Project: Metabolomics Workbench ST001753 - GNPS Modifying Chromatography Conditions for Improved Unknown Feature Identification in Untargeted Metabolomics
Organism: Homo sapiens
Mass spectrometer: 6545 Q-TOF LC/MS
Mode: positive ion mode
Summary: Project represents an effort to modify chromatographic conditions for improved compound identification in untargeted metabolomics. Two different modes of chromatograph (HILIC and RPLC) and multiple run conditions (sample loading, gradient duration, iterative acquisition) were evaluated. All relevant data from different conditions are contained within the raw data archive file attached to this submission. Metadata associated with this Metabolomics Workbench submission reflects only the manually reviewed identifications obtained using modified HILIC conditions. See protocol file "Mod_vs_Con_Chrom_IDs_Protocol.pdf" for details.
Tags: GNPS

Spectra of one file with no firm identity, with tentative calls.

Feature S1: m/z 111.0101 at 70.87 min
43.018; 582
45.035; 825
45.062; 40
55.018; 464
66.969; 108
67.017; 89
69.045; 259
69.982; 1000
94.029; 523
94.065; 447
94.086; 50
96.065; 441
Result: Not annotated.

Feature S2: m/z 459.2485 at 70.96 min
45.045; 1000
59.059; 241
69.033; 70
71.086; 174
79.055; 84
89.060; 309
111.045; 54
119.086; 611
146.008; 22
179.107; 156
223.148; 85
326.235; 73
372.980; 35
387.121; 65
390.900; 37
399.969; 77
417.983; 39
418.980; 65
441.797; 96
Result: Formula candidates: C25H35N2O6+ 0.17. Low-mass fragments fit 119.086 C9H11+, 111.045 C6H7O2+, 89.060 C4H9O2+, 71.086 C5H11+, 59.059 C2H7N2+. Commonly read as 89.060 (polyethylene glycol unit), though other structures fit.

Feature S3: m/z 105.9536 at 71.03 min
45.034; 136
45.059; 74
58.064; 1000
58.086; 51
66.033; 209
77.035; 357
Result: Unassigned.
